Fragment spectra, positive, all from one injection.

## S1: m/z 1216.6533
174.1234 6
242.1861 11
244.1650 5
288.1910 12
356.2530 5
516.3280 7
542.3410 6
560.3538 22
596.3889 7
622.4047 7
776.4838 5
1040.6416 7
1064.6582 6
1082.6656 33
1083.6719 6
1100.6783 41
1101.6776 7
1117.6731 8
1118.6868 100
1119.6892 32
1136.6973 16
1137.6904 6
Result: Neutral losses: SO3 to 1136.6973. Low-mass fragments fit 174.1234 C7H16N3O2+. Formula: undetermined. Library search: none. Retention time: 336 s.

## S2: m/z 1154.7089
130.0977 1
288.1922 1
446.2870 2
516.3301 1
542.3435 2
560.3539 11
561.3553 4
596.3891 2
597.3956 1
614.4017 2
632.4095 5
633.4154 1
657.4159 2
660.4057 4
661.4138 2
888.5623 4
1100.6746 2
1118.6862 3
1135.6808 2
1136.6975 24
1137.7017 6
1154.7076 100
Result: Ion formula probably C63H100N3O16+. Retention time: 332 s.
Fragment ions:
- m/z 130.0977 C5H12N3O+
- m/z 288.1922 C13H26N3O4+
- m/z 516.3301 C30H46NO6+
- m/z 660.4057 C32H58N3O11+
- m/z 888.5623 C53H78NO10+
- m/z 1118.6862 C63H96N3O14+ loss of 2 H2O
- m/z 1136.6975 C63H98N3O15+ loss of H2O
- m/z 1154.7076 precursor

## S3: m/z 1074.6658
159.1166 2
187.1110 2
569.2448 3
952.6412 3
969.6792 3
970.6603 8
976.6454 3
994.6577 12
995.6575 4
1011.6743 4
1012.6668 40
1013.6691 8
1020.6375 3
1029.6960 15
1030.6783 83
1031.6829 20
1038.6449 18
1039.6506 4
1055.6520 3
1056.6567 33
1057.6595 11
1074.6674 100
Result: Ion formula probably C54H96N3O18+. Retention time: 341 s.
Fragment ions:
- m/z 994.6577 C53H92N3O14+ loss of CH4O4
- m/z 1012.6668 C53H94N3O15+ loss of CH2O3
- m/z 1030.6783 C53H96N3O16+ loss of CO2
- m/z 1038.6449 C54H92N3O16+ loss of 2 H2O
- m/z 1056.6567 C54H94N3O17+ loss of H2O
- m/z 1074.6674 precursor

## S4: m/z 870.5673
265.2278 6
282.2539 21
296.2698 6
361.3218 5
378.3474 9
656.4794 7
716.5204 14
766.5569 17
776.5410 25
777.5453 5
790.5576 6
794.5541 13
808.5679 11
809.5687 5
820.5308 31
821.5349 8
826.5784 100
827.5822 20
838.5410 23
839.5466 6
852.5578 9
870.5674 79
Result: Neutral losses: CH4O to 838.5410, CO2 to 826.5784. Formula: undetermined. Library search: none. Retention time: 334 s.

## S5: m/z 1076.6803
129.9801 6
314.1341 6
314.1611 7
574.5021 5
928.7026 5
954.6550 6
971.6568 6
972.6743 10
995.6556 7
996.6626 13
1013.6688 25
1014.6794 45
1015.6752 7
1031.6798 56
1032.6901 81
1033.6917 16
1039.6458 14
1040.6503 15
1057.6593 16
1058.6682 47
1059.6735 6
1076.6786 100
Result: Ion formula probably C54H98N3O18+. Retention time: 340 s.

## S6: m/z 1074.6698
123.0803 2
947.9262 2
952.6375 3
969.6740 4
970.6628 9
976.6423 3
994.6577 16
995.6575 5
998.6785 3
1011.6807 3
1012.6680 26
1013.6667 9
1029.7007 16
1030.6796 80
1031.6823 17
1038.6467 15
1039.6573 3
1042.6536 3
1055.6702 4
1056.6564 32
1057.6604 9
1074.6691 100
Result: Ion formula probably C54H96N3O18+. Retention time: 344 s.
Fragment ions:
- m/z 952.6375 C52H90NO14+
- m/z 994.6577 C53H92N3O14+ loss of CH4O4
- m/z 1012.6680 C53H94N3O15+ loss of CH2O3
- m/z 1030.6796 C53H96N3O16+ loss of CO2
- m/z 1038.6467 C54H92N3O16+ loss of 2 H2O
- m/z 1056.6564 C54H94N3O17+ loss of H2O
- m/z 1074.6691 precursor

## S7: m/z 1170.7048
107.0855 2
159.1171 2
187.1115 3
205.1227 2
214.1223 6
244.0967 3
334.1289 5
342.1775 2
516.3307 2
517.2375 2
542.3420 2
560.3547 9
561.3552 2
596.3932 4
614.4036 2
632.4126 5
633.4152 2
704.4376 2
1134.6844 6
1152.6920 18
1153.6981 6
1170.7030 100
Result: Neutral losses: H2O to 1152.6920, 2 H2O to 1134.6844. Low-mass fragments fit 159.1171 C12H15+, 107.0855 C8H11+. Formula: undetermined. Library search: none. Retention time: 332 s.

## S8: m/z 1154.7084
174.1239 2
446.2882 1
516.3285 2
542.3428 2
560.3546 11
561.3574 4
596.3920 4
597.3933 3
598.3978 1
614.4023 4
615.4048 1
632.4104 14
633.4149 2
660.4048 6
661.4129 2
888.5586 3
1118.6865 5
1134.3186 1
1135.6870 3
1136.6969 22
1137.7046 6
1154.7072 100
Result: Ion formula probably C63H100N3O16+. Retention time: 338 s.
Fragment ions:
- m/z 174.1239 C7H16N3O2+
- m/z 516.3285 C25H46N3O8+
- m/z 660.4048 C32H58N3O11+
- m/z 661.4129 C29H61N2O14+
- m/z 1118.6865 C63H96N3O14+ loss of 2 H2O
- m/z 1135.6870 C63H97N3O15+•
- m/z 1136.6969 C63H98N3O15+ loss of H2O
- m/z 1137.7046 C63H99N3O15+•
- m/z 1154.7072 precursor

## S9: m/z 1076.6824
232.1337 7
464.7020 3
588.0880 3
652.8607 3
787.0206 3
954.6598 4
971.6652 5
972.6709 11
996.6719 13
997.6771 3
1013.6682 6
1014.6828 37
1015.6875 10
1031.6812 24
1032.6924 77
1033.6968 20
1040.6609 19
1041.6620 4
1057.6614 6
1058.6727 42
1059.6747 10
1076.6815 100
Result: Ion formula probably C54H98N3O18+. Retention time: 339 s.
Fragment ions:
- m/z 232.1337 C14H18NO2+
- m/z 954.6598 C51H92N3O13+
- m/z 971.6652 C53H95O15+
- m/z 972.6709 C51H94N3O14+
- m/z 996.6719 C53H94N3O14+ loss of CH4O4
- m/z 1014.6828 C53H96N3O15+ loss of CH2O3
- m/z 1032.6924 C53H98N3O16+ loss of CO2
- m/z 1040.6609 C54H94N3O16+ loss of 2 H2O
- m/z 1058.6727 C54H96N3O17+ loss of H2O
- m/z 1076.6815 precursor

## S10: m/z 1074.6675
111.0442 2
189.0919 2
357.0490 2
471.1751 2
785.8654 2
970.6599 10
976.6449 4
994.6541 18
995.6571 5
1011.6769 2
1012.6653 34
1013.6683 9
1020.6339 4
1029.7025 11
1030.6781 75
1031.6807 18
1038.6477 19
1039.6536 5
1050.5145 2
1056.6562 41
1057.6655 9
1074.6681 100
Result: Ion formula probably C54H96N3O18+. Retention time: 346 s.
Fragment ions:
- m/z 970.6599 C51H92N3O14+
- m/z 976.6449 C53H90N3O13+ loss of CH6O5
- m/z 1012.6653 C53H94N3O15+ loss of CH2O3
- m/z 1020.6339 C54H90N3O15+ loss of 3 H2O
- m/z 1030.6781 C53H96N3O16+ loss of CO2
- m/z 1038.6477 C54H92N3O16+ loss of 2 H2O
- m/z 1056.6562 C54H94N3O17+ loss of H2O
- m/z 1057.6655 C54H95N3O17+•
- m/z 1074.6681 precursor

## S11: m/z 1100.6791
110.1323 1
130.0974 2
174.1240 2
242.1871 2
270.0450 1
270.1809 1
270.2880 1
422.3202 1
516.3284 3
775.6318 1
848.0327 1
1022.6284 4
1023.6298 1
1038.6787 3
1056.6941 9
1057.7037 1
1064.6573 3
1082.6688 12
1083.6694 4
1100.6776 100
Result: Neutral losses: H2O to 1082.6688, 2 H2O to 1064.6573. Low-mass fragments fit 174.1240 C7H16N3O2+, 130.0974 C5H12N3O+. Formula: undetermined. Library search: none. Retention time: 337 s.

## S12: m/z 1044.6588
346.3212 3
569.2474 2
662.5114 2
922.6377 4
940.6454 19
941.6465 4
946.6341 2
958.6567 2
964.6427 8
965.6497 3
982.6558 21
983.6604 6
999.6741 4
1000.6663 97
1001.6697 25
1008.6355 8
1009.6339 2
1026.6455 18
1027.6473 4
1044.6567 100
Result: [M+H]+ of C53H93N3O17; a weak lead is Neocopiamycin A, CC(CCCC=CCCCNC(=N)N)CC(C)C1OC(=O)C=CC(C)C(O)CC(O)C(C)C(O)CCC(C)C(O)CC2(O)OC(CC(OC(=O)CC(=O)O)CC(O)CC(O)C(C)C(O)C=CC1C)CC(O)C2O or something close to it. Retention time: 343 s.
Structure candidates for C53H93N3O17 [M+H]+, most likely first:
- Neocopiamycin A, CC(CCCC=CCCCNC(=N)N)CC(C)C1OC(=O)C=CC(C)C(O)CC(O)C(C)C(O)CCC(C)C(O)CC2(O)OC(CC(OC(=O)CC(=O)O)CC(O)CC(O)C(C)C(O)C=CC1C)CC(O)C2O, p=45%
- CNC(=N)NCCCC=CCCCC(C)CC(C)C1CC=CC(O)C(C)C(O)CC(O)CC(OC(=O)CC(=O)O)CC2CC(O)C(O)C(O)(CC(O)C(C)CCC(O)C(C)C(O)CC(O)C(C)C=CC(=O)O1)O2 (in silico), p=3%
- not listed, p=52%
Fragment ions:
- m/z 940.6454 C50H90N3O13+
- m/z 982.6558 C52H92N3O14+ loss of CH2O3
- m/z 1000.6663 C52H94N3O15+ loss of CO2
- m/z 1008.6355 C53H90N3O15+ loss of 2 H2O
- m/z 1026.6455 C53H92N3O16+ loss of H2O
- m/z 1044.6567 precursor

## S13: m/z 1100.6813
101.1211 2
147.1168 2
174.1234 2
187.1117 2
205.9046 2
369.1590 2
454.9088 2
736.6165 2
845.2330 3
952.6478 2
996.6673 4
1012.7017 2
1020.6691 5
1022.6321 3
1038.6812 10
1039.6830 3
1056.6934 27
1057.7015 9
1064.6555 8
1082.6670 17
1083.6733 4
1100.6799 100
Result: Neutral losses: CO2 to 1056.6934. Low-mass fragments fit 174.1234 C7H16N3O2+, 147.1168 C11H15+. Formula: undetermined. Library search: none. Retention time: 334 s.

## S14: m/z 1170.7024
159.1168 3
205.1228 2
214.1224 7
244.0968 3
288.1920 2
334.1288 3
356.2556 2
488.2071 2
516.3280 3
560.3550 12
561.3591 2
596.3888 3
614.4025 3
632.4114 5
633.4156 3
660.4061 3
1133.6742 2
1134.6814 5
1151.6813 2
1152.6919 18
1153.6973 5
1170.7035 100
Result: Neutral losses: H2O to 1152.6919, 2 H2O to 1134.6814. Low-mass fragments fit 159.1168 C12H15+. Formula: undetermined. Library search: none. Retention time: 332 s.

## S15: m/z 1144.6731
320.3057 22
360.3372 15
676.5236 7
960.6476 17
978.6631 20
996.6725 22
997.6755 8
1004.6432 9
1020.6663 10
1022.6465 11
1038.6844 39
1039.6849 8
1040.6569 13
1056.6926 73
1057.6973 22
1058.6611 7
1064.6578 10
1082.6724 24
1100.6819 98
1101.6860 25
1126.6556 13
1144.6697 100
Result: Ion formula probably C57H98N3O20+. Retention time: 345 s.
Fragment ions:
- m/z 320.3057 C20H38N3+
- m/z 360.3372 C23H42N3+
- m/z 676.5236 C39H70N3O6+
- m/z 978.6631 C53H92N3O13+
- m/z 996.6725 C53H94N3O14+
- m/z 1004.6432 C54H90N3O14+
- m/z 1022.6465 C51H94N2O18+•
- m/z 1038.6844 C55H96N3O15+
- m/z 1056.6926 C55H98N3O16+ loss of C2O4
- m/z 1058.6611 C55H96NO18+ loss of C2H2N2O2
- m/z 1064.6578 C53H96N2O19+•
- m/z 1082.6724 C56H96N3O17+ loss of CH2O3
- m/z 1100.6819 C56H98N3O18+ loss of CO2
- m/z 1144.6697 precursor

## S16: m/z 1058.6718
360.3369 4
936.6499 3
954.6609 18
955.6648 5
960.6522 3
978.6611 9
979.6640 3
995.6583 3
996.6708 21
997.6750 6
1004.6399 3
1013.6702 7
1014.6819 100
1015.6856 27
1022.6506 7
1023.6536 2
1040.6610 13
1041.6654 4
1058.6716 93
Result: [M+H]+ of C54H95N3O17; probably Niphithricin A, Copiamycin, CNC(=N)NCCCC=CCCCC(C)CC(C)C1OC(=O)C=CC(C)C(O)CC(O)C(C)C(O)CCC(C)C(O)CC2(O)OC(CC(OC(=O)CC(=O)O)CC(O)CC(O)C(C)C(O)C=CC1C)CC(O)C2O or a near isomer. Retention time: 335 s.
Structure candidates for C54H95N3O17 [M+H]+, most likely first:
- Niphithricin A, Copiamycin, CNC(=N)NCCCC=CCCCC(C)CC(C)C1OC(=O)C=CC(C)C(O)CC(O)C(C)C(O)CCC(C)C(O)CC2(O)OC(CC(OC(=O)CC(=O)O)CC(O)CC(O)C(C)C(O)C=CC1C)CC(O)C2O, p=36%
- not listed, p=64%
Fragment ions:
- m/z 954.6609 C51H92N3O13+
- m/z 978.6611 C53H92N3O13+ loss of CH4O4
- m/z 996.6708 C53H94N3O14+ loss of CH2O3
- m/z 1014.6819 C53H96N3O15+ loss of CO2
- m/z 1022.6506 C54H92N3O15+ loss of 2 H2O
- m/z 1040.6610 C54H94N3O16+ loss of H2O
- m/z 1058.6716 precursor

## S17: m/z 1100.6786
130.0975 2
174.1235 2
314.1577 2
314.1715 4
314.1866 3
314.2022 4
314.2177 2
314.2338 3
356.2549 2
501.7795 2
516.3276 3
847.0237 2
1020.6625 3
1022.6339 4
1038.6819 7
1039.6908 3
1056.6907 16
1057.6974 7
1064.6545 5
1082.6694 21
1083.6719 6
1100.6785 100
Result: Neutral losses: H2O to 1082.6694, CO2 to 1056.6907, C6H6 to 1022.6339. Low-mass fragments fit 174.1235 C7H16N3O2+, 130.0975 C5H12N3O+. Formula: undetermined. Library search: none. Retention time: 333 s.

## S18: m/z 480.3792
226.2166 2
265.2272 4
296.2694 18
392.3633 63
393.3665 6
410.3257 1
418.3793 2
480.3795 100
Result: Ion formula probably C27H50N3O4+. Retention time: 336 s.
Fragment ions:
- m/z 265.2272 C16H29N2O+
- m/z 296.2694 C17H34N3O+
- m/z 392.3633 C24H46N3O+ loss of C3H4O3
- m/z 480.3795 precursor

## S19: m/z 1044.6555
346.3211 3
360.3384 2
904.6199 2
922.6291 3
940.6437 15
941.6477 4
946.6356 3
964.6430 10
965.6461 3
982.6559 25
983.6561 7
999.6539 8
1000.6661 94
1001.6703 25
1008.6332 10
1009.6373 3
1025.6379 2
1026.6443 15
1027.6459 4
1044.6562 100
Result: [M+H]+ of C53H93N3O17; a weak lead is Neocopiamycin A, CC(CCCC=CCCCNC(=N)N)CC(C)C1OC(=O)C=CC(C)C(O)CC(O)C(C)C(O)CCC(C)C(O)CC2(O)OC(CC(OC(=O)CC(=O)O)CC(O)CC(O)C(C)C(O)C=CC1C)CC(O)C2O or something close to it. Retention time: 337 s.
Structure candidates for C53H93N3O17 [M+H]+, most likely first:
- Neocopiamycin A, CC(CCCC=CCCCNC(=N)N)CC(C)C1OC(=O)C=CC(C)C(O)CC(O)C(C)C(O)CCC(C)C(O)CC2(O)OC(CC(OC(=O)CC(=O)O)CC(O)CC(O)C(C)C(O)C=CC1C)CC(O)C2O, p=45%
- CNC(=N)NCCCC=CCCCC(C)CC(C)C1CC=CC(O)C(C)C(O)CC(O)CC(OC(=O)CC(=O)O)CC2CC(O)C(O)C(O)(CC(O)C(C)CCC(O)C(C)C(O)CC(O)C(C)C=CC(=O)O1)O2 (in silico), p=3%
- not listed, p=52%
Fragment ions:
- m/z 982.6559 C52H92N3O14+ loss of CH2O3
- m/z 1000.6661 C52H94N3O15+ loss of CO2
- m/z 1008.6332 C53H90N3O15+ loss of 2 H2O
- m/z 1026.6443 C53H92N3O16+ loss of H2O
- m/z 1044.6562 precursor

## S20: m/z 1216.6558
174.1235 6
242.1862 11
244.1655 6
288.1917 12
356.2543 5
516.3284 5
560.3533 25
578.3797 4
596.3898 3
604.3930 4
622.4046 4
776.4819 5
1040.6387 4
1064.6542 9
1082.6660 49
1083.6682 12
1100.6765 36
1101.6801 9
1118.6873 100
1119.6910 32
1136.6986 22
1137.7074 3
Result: Neutral losses: SO3 to 1136.6986. Low-mass fragments fit 174.1235 C7H16N3O2+. Formula: undetermined. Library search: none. Retention time: 340 s.

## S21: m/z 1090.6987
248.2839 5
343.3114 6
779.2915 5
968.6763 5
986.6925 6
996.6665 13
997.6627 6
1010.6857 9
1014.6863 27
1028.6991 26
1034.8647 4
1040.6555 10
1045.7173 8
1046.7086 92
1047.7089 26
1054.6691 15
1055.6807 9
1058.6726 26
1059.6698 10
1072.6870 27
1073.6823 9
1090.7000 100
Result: C55H100N3O18+; most likely C55H99N3O18 as [M+H]+. No structure assigned. Retention time: 333 s.
Fragment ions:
- m/z 343.3114 C23H39N2+
- m/z 968.6763 C52H94N3O13+
- m/z 996.6665 C50H96N2O17+•
- m/z 1028.6991 C54H98N3O15+ loss of CH2O3
- m/z 1046.7086 C54H100N3O16+ loss of CO2
- m/z 1058.6726 C54H96N3O17+ loss of CH4O
- m/z 1072.6870 C55H98N3O17+ loss of H2O
- m/z 1090.7000 precursor

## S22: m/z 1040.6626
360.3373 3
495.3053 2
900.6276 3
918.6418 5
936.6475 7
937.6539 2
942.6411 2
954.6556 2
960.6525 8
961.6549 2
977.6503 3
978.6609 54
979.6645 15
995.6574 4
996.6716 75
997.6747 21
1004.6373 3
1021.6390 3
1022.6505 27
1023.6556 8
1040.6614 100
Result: Ion formula probably C53H91N7NaO12+. Retention time: 345 s.
Fragment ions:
- m/z 978.6609 C52H89N7NaO9+ loss of CH2O3
- m/z 996.6716 C52H91N7NaO10+ loss of CO2
- m/z 1022.6505 C53H89N7NaO11+ loss of H2O
- m/z 1040.6614 precursor

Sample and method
Organism or sample type: Streptomyces sp.
MS platform: Q Exactive
Study design: Culture extracts of about 100 Streptomyces strains grown on ISP-2 agar medium were profiled by untargeted LC-MS/MS to expand public MS/MS data on actinomycete natural products. The design is a survey of many strains, with no treatment comparison.
Material: culture extract
Method: C18 reversed phase, positive mode DDA, Q Exactive
Time: 14 days
Medium: ISP-2 agar
Extract: methanol
Study: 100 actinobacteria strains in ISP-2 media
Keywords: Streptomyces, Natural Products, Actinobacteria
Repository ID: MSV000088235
